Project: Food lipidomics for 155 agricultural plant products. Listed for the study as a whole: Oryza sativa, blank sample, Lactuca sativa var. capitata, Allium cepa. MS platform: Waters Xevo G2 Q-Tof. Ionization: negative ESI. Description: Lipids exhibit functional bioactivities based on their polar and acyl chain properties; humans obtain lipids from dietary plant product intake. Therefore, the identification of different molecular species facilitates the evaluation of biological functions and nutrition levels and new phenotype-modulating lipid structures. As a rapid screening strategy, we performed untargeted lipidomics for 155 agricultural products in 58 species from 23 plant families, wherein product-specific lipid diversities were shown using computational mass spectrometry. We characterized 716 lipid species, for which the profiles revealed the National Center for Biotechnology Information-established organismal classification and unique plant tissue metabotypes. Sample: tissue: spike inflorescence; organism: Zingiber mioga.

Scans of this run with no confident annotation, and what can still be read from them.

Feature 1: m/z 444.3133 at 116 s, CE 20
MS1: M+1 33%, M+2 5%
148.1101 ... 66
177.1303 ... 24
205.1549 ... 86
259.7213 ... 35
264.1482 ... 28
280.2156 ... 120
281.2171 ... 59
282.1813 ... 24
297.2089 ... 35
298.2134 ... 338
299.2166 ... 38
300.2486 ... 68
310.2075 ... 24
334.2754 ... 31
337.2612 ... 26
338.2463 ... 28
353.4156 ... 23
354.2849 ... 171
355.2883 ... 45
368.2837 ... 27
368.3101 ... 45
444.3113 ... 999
Best ion formula, uncertain: C27H42NO4-. This scan alone may not settle the call.

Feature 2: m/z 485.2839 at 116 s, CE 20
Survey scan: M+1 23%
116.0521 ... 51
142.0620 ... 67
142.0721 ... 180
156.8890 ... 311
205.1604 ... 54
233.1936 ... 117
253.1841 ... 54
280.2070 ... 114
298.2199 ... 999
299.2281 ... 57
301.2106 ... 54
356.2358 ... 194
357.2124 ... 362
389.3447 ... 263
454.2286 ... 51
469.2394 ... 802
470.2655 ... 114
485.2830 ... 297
Best ion formula, uncertain: C29H42O4P-. This scan alone may not settle the call. Much of the strong signal is not assigned to this ion.

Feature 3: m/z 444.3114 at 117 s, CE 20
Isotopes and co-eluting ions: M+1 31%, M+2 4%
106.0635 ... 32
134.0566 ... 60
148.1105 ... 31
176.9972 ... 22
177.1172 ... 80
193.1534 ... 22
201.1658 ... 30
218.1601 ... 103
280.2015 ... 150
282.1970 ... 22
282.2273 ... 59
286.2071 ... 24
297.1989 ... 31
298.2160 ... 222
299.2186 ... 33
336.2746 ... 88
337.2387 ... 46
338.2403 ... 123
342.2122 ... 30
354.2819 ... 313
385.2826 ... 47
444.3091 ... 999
Best ion formula, uncertain: C27H42NO4-.

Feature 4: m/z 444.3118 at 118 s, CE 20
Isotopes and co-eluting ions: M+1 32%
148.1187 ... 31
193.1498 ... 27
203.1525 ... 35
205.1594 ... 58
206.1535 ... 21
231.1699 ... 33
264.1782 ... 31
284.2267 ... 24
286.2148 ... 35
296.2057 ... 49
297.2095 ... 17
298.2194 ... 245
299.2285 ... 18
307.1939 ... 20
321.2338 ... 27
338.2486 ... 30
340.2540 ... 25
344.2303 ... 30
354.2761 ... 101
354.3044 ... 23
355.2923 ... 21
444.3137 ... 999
Best ion formula, uncertain: C27H42NO4-. This scan alone may not settle the call. Confidence 0.80.
Peak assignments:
  205.1594 C14H21O-
  298.2194 C20H28NO- (C7H14O3 lost)
  338.2486 C23H32NO- (C4H10O3 lost)
  444.3137 C27H42NO4- (precursor)

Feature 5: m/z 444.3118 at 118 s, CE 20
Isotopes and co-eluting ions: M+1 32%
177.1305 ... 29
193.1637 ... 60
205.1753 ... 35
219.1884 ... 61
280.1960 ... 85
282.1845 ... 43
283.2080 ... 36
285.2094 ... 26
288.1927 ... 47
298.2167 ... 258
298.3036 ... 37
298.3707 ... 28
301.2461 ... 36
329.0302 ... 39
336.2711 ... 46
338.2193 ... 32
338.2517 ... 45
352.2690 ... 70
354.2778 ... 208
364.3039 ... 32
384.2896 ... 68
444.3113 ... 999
Best ion formula, uncertain: C27H42NO4-. Confidence 0.81.
Peak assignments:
  282.1845 C19H24NO- (C8H18O3 lost)
  283.2080 C20H27O- (C7H15NO3 lost)
  285.2094 C19H27NO-•
  298.2167 C20H28NO- (C7H14O3 lost)
  336.2711 C24H34N- (C3H8O4 lost)
  384.2896 C25H38NO2- (C2H4O2 lost)
  444.3113 C27H42NO4- (precursor)

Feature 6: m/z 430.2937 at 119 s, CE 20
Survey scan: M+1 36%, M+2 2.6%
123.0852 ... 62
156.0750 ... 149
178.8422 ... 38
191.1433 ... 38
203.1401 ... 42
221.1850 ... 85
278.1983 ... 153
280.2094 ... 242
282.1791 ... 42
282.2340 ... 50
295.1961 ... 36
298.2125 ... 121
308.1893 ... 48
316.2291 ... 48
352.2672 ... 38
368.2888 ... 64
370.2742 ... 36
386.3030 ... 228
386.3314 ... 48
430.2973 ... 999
Losses from the precursor: CO2 to 386.3030, C2H4O2 to 370.2742.

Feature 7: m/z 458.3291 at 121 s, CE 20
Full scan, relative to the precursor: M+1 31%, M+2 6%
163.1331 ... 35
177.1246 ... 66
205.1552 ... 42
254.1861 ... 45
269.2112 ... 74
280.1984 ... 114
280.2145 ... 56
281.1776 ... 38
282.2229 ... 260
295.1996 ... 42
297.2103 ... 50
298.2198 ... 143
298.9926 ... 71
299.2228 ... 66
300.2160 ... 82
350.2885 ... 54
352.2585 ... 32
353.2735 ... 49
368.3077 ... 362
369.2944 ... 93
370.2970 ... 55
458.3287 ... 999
Best ion formula, uncertain: C28H44NO4-. This scan alone may not settle the call. Confidence 0.79.
Peak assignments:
  163.1331 C8H19O3-
  269.2112 C16H29O3- (C12H15NO lost)
  281.1776 C16H25O4- (C12H19N lost)
  282.2229 C20H28N- (C8H16O4 lost)
  297.2103 C20H27NO-•
  300.2160 C16H30NO4- (C12H14 lost)
  353.2735 C24H35NO-•
  368.3077 C26H40O-•
  370.2970 C21H40NO4- (C7H4 lost)
  458.3287 C28H44NO4- (precursor)

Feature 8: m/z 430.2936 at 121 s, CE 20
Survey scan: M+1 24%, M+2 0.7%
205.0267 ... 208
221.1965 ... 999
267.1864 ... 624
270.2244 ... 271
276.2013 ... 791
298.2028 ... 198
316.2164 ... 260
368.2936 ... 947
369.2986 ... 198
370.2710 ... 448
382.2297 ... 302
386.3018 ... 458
Losses from the precursor: CO2 to 386.3018, C2H4O2 to 370.2710.

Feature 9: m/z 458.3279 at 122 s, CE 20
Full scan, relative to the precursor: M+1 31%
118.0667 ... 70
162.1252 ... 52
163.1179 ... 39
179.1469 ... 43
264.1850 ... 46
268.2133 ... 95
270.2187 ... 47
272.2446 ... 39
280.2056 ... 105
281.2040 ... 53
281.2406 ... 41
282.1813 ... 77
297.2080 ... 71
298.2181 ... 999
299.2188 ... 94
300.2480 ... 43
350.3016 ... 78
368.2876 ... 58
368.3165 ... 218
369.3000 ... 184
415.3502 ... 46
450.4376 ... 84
Best ion formula, uncertain: C28H44NO4-. This scan alone may not settle the call. Confidence 0.79.
Peak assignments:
  118.0667 C8H8N-
  280.2056 C20H26N- (C8H18O4 lost)
  297.2080 C17H29O4- (C11H15N lost)
  298.2181 C20H28NO- (C8H16O3 lost)
  369.3000 C22H41O4- (C6H3N lost)

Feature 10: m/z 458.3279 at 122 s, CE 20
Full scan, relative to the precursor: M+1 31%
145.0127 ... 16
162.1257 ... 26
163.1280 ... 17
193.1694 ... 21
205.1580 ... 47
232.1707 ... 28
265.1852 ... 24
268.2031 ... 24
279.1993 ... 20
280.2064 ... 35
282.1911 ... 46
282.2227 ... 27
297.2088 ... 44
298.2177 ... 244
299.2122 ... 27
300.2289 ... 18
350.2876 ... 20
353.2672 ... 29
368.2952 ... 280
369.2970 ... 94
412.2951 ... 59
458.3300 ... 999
Best ion formula, uncertain: C28H44NO4-. Confidence 0.83.
Peak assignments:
  232.1707 C15H22NO-
  280.2064 C20H26N- (C8H18O4 lost)
  282.2227 C20H28N- (C8H16O4 lost)
  297.2088 C17H29O4- (C11H15N lost)
  298.2177 C20H28NO- (C8H16O3 lost)
  350.2876 C25H36N- (C3H8O4 lost)
  368.2952 C25H38NO- (C3H6O3 lost)
  458.3300 C28H44NO4- (precursor)

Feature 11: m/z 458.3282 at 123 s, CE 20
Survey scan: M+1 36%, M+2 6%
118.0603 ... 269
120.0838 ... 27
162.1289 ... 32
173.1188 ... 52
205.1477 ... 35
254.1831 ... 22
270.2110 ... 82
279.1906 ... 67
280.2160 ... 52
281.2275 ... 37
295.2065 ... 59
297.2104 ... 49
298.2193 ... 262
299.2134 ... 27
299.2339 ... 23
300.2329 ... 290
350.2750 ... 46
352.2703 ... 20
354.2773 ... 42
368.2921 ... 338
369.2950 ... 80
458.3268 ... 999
Best ion formula, uncertain: C28H44NO4-. This scan alone may not settle the call. Confidence 0.79.
Peak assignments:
  162.1289 C11H16N-
  173.1188 C9H17O3-
  205.1477 C13H19NO-•
  281.2275 C21H29- (C7H15NO4 lost)
  295.2065 C21H27O- (C7H17NO3 lost)
  297.2104 C20H27NO-•
  298.2193 C20H28NO- (C8H16O3 lost)
  300.2329 C20H30NO- (C8H14O3 lost)
  458.3268 C28H44NO4- (precursor)

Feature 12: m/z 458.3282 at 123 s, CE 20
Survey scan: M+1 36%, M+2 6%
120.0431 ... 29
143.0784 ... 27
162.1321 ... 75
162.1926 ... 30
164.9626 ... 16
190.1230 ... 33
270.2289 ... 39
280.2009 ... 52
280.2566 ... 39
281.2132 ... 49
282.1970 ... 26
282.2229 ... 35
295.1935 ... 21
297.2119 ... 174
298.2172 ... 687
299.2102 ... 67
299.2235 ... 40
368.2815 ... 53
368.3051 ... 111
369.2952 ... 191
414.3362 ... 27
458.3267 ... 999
Best ion formula, uncertain: C28H44NO4-. This scan alone may not settle the call. Confidence 0.79.
Peak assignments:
  190.1230 C12H16NO-
  281.2132 C17H29O3- (C11H15NO lost)
  282.2229 C20H28N- (C8H16O4 lost)
  298.2172 C20H28NO- (C8H16O3 lost)
  368.2815 C21H38NO4- (C7H6 lost)
  458.3267 C28H44NO4- (precursor)

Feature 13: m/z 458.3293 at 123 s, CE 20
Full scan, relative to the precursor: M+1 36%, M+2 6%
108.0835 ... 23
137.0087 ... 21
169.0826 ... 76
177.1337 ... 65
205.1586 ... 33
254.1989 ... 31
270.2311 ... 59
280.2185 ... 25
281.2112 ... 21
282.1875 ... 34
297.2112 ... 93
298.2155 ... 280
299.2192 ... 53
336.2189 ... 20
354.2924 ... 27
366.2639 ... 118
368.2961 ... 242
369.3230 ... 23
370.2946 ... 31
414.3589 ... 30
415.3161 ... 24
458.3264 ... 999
Best ion formula, uncertain: C28H44NO4-. This scan alone may not settle the call. Confidence 0.79.
Peak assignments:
  205.1586 C14H21O-
  281.2112 C17H29O3- (C11H15NO lost)
  282.1875 C19H24NO- (C9H20O3 lost)
  297.2112 C20H27NO-•
  336.2189 C19H30NO4- (C9H14 lost)
  366.2639 C21H36NO4- (C7H8 lost)
  368.2961 C25H38NO- (C3H6O3 lost)
  370.2946 C21H40NO4- (C7H4 lost)
  458.3264 C28H44NO4- (precursor)

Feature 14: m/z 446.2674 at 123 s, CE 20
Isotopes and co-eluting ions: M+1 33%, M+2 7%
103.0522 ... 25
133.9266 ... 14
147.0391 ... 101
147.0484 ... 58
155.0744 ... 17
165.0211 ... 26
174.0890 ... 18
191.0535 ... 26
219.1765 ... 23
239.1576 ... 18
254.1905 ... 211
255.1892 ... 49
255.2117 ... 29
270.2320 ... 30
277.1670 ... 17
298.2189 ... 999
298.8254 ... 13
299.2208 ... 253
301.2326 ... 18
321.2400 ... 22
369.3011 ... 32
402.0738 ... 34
Ion C29H36NO3-, likely [M-H]- of C29H37NO3; structure open. Confidence 0.75.
Peak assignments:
  254.1905 C18H24N- (C11H12O3 lost)
  298.2189 C20H28NO- (C9H8O2 lost)

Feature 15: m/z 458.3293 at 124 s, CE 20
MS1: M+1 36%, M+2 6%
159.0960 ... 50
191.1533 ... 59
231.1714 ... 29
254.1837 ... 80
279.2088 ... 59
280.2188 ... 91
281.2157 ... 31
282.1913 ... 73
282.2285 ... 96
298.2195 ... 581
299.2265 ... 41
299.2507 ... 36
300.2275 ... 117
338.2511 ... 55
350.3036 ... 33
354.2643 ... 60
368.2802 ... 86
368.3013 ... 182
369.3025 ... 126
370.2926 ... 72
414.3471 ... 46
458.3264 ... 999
Best ion formula, uncertain: C28H44NO4-. This scan alone may not settle the call. Confidence 0.79.
Peak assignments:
  280.2188 C21H28-•
  298.2195 C20H28NO- (C8H16O3 lost)
  338.2511 C23H32NO- (C5H12O3 lost)
  354.2643 C20H36NO4- (C8H8 lost)
  368.2802 C21H38NO4- (C7H6 lost)
  369.3025 C22H41O4- (C6H3N lost)
  458.3264 C28H44NO4- (precursor)

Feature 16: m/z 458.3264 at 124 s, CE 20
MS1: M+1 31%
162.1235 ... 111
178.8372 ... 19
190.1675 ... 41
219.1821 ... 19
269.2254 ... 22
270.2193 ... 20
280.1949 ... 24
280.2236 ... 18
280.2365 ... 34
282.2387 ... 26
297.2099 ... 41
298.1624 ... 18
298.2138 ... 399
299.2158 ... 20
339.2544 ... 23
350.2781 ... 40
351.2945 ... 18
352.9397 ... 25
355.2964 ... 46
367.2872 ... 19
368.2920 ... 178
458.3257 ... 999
Best ion formula, uncertain: C28H44NO4-. This scan alone may not settle the call. Confidence 0.79.
Peak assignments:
  297.2099 C20H27NO-•
  339.2544 C20H35O4- (C8H9N lost)
  367.2872 C22H39O4- (C6H5N lost)
  458.3257 C28H44NO4- (precursor)

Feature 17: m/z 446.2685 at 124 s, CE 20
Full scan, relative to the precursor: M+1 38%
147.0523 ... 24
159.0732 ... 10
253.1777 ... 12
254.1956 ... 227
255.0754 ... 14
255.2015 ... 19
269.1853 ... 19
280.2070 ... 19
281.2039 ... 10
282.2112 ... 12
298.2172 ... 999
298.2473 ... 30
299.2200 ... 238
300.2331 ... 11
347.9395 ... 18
Ion C29H36NO3-, likely [M-H]- of C29H37NO3; structure open. Confidence 0.76.
Peak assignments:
  298.2172 C20H28NO- (C9H8O2 lost)
Possible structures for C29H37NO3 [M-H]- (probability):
  CC(C)c1ccc2c(c1)CCC1C(C)(C(=O)NC(Cc3ccccc3)C(=O)O)CCCC21C (0.10)
  something else (0.90)

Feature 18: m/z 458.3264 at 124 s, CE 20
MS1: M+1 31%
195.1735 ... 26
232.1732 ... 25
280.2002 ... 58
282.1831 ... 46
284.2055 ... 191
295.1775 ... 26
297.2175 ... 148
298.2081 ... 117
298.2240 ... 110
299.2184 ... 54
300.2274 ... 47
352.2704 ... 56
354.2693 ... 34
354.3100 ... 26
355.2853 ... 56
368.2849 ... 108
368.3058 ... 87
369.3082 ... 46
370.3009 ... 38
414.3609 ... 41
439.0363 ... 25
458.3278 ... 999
Best ion formula, uncertain: C28H44NO4-. This scan alone may not settle the call.

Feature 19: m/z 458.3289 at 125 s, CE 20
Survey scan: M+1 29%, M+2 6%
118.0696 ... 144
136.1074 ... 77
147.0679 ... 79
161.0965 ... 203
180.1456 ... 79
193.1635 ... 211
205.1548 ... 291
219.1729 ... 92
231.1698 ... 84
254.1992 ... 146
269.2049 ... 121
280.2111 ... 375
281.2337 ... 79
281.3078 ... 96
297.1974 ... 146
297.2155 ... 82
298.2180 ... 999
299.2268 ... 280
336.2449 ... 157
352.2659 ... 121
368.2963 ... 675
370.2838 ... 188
Best ion formula, uncertain: C28H44NO4-. Confidence 0.59.
Peak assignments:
  161.0965 C11H13O-
  298.2180 C20H28NO- (C8H16O3 lost)
  299.2268 C20H29NO-•
  336.2449 C24H32O-•
  352.2659 C24H34NO- (C4H10O3 lost)
  368.2963 C25H38NO- (C3H6O3 lost)

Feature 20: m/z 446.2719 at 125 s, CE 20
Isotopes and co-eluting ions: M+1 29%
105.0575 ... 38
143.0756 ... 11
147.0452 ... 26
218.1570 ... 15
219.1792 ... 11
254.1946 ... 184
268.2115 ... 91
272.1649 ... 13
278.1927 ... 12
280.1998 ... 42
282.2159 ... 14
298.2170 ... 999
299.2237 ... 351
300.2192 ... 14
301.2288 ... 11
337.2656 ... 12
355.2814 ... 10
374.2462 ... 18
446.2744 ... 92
Ion C29H36NO3-, likely [M-H]- of C29H37NO3; structure open. Confidence 0.76.
Peak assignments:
  298.2170 C20H28NO- (C9H8O2 lost)
  299.2237 C20H29NO-•
  446.2744 C29H36NO3- (precursor)
Possible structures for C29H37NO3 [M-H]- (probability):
  CC(C)c1ccc2c(c1)CCC1C(C)(C(=O)NC(Cc3ccccc3)C(=O)O)CCCC21C (0.10)
  something else (0.90)

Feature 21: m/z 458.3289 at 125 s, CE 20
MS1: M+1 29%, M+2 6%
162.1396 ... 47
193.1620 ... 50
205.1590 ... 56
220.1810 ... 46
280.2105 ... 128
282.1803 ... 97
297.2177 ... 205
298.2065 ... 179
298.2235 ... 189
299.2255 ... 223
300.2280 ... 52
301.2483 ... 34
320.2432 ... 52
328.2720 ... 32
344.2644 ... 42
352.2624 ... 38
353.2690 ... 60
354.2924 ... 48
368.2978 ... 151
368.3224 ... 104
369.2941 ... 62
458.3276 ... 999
Best ion formula, uncertain: C28H44NO4-. This scan alone may not settle the call.

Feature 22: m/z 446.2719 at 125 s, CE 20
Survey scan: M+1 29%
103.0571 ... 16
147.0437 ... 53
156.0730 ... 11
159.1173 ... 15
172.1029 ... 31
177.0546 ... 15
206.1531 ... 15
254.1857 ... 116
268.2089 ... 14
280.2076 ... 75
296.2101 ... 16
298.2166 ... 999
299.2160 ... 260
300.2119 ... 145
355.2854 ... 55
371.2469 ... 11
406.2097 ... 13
Ion C29H36NO3-, likely [M-H]- of C29H37NO3; structure open. Confidence 0.76.
Peak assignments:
  280.2076 C20H26N- (C9H10O3 lost)
  298.2166 C20H28NO- (C9H8O2 lost)
